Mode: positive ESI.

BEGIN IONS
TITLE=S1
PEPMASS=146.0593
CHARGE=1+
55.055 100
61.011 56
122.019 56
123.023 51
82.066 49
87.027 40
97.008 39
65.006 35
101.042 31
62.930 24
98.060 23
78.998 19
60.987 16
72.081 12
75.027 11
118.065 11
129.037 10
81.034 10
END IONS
Best ion formula, uncertain: C9H8NO+. A better scan would help confirm this. Much of the strong signal is not assigned to this ion. Observed at 1335 s.

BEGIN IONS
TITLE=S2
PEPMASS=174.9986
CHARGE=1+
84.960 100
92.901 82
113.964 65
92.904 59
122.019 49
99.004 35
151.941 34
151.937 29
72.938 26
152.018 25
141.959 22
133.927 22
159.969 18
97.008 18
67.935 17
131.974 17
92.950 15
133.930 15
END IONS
Reads as inorganic or metal-containing ion. Estimated probability 0.80. Observed at 1332 s.

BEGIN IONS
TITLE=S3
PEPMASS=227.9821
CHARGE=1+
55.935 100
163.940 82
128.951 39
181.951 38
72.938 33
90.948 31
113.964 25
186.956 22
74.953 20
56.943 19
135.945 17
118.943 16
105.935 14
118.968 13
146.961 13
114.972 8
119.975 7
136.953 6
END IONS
Reads as inorganic or metal-containing ion. Estimated probability 0.80. Observed at 1333 s.

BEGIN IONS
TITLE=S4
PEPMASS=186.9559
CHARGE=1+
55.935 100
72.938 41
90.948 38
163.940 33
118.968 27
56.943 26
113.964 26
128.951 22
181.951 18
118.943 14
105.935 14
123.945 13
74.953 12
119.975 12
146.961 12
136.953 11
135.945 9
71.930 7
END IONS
Reads as inorganic or metal-containing ion. Estimated probability 0.80. Observed at 1334 s.

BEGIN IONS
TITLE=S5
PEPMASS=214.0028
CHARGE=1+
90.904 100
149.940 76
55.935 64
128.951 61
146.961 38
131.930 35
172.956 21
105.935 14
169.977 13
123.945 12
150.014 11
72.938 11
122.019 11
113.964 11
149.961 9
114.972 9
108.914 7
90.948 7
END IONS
Reads as inorganic or metal-containing ion. Estimated probability 0.80. Observed at 1334 s.

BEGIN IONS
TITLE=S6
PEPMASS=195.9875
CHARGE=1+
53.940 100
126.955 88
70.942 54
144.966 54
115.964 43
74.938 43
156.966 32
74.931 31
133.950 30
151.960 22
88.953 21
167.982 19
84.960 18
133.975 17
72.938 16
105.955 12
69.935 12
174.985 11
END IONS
Reads as inorganic or metal-containing ion. Estimated probability 0.80. Observed at 1335 s.

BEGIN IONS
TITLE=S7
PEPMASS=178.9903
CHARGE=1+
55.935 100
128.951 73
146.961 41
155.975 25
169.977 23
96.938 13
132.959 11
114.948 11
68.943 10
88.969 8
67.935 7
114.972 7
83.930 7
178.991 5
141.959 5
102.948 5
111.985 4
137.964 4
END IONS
Reads as inorganic or metal-containing ion. Estimated probability 0.80. Observed at 1334 s.

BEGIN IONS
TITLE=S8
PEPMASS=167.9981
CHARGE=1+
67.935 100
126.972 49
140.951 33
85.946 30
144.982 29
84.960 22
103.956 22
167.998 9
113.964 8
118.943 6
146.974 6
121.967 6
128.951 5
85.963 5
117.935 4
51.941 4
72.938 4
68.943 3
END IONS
Reads as inorganic or metal-containing ion. Estimated probability 0.80. Observed at 1334 s.

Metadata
Organism or sample type: Arabidopsis thaliana
MS platform: Q Exactive
Method: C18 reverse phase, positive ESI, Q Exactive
Extract: methanol-water (1:1)
Genotype: sulfotransferase 2a mutant
Setting: ambient light
Time: 6 h after wounding
Treatment: wounding
Material: leaves
Project: Athaliana WT mutant 0-6h positive mode
Repository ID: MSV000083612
